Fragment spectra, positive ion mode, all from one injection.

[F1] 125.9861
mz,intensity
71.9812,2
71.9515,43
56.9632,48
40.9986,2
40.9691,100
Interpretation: Likely inorganic or metal-containing ion. This scan alone may not settle the call. Retention time: 2.4 min.

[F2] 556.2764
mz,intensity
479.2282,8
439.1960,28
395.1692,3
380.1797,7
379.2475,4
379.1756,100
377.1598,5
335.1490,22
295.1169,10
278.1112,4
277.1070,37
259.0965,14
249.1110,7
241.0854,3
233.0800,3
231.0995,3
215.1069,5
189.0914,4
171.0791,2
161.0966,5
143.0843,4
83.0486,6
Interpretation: Tentative formulas, best first: C27H42NO11+, score 0.27. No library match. Retention time: 2.5 min.

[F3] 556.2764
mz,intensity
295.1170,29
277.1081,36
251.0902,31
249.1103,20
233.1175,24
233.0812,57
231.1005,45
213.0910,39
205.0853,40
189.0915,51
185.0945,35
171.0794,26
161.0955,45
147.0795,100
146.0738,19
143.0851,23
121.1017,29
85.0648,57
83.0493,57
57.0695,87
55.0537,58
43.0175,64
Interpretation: Tentative composition C27H42NO11+. Retention time: 2.5 min.
Assigned peaks: 43.0175: C2H3O+ | 55.0537: C4H7+ | 57.0695: C4H9+ | 83.0493: C5H7O+ | 85.0648: C5H9O+ | 121.1017: C9H13+ | 143.0851: C11H11+ | 147.0795: C10H11O+ | 161.0955: C11H13O+ | 171.0794: C12H11O+ | 185.0945: C13H13O+ | 189.0915: C12H13O2+ | 205.0853: C12H13O3+ | 213.0910: C14H13O2+ | 231.1005: C14H15O3+ | 233.0812: C13H13O4+ | 233.1175: C14H17O3+ | 249.1103: C14H17O4+ | 251.0902: C13H15O5+ | 277.1081: C15H17O5+ | 295.1170: C15H19O6+

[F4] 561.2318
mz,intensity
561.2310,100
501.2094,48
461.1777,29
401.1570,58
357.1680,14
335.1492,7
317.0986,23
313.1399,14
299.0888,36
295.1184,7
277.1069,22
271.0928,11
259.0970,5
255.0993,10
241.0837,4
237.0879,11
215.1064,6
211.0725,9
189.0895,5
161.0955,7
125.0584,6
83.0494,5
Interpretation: [M+Na]+ of C27H38O11; a weak lead is CC=C(C)C(=O)OC1C(C)=C2C(C1OC(=O)CC(C)C)C(C)(OC(C)=O)CC(O)C1(O)C2OC(=O)C1(C)O or something close to it. Retention time: 2.5 min.
Assigned peaks: 83.0494: C5H7O+ | 125.0584: C7H9O2+ | 161.0955: C11H13O+ | 211.0725: C12H12NaO2+ | 215.1064: C14H15O2+ | 237.0879: C14H14NaO2+ | 259.0970: C15H15O4+ | 271.0928: C14H16NaO4+ | 277.1069: C15H17O5+ | 295.1184: C15H19O6+ | 313.1399: C17H22NaO4+ | 317.0986: C15H18NaO6+ | 335.1492: C18H23O6+ | 561.2310: C27H38NaO11+ precursor
Ranked candidates for C27H38O11 [M+Na]+: CC=C(C)C(=O)OC1C(C)=C2C(C1OC(=O)CC(C)C)C(C)(OC(C)=O)CC(O)C1(O)C2OC(=O)C1(C)O: 0.18 | none of these: 0.82

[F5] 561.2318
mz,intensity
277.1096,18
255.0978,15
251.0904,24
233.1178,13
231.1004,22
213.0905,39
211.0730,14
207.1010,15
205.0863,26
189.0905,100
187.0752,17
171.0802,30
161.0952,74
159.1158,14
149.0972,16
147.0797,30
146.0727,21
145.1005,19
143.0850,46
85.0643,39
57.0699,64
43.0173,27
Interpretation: Tentative composition C29H37O11+. This scan alone may not settle the call. Retention time: 2.5 min.
Assigned peaks: 43.0173: C2H3O+ | 57.0699: C4H9+ | 85.0643: C5H9O+ | 143.0850: C11H11+ | 145.1005: C11H13+ | 146.0727: C10H10O+• | 147.0797: C10H11O+ | 159.1158: C12H15+ | 161.0952: C11H13O+ | 171.0802: C12H11O+ | 187.0752: C12H11O2+ | 189.0905: C12H13O2+ | 205.0863: C12H13O3+ | 207.1010: C12H15O3+ | 213.0905: C14H13O2+ | 231.1004: C14H15O3+ | 233.1178: C14H17O3+ | 251.0904: C13H15O5+

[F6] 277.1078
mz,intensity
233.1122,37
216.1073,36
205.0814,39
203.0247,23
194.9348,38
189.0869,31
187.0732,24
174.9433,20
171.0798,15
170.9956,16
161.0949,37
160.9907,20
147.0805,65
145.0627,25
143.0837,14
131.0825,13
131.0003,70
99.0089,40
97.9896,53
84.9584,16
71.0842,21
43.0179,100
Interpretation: Tentative composition C15H17O5+. Much of the strong signal is not assigned to this ion. Retention time: 2.5 min.

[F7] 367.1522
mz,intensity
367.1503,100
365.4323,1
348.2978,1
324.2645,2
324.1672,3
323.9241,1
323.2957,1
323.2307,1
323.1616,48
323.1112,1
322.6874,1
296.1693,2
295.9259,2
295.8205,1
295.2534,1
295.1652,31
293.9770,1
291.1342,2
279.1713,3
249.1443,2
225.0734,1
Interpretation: Tentative composition C20H24NaO5+. Retention time: 2.5 min.
Assigned peaks: 279.1713: C18H24NaO+ | 291.1342: C18H20NaO2+ | 295.1652: C18H24NaO2+ | 323.1616: C19H24NaO3+ | 367.1503: C20H24NaO5+ precursor

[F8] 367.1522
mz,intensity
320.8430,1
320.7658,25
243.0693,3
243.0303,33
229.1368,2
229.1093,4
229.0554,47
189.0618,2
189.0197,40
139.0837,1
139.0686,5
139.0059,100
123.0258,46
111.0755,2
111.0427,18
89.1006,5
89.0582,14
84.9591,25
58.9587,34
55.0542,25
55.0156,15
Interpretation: Tentative composition C20H24NaO5+. This scan alone may not settle the call. Much of the strong signal is not assigned to this ion. Retention time: 2.5 min.

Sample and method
Source: Thapsia garganica
Preparation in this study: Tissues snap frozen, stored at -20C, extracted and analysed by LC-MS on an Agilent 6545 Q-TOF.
Data set: Thapsia Chemical Defense
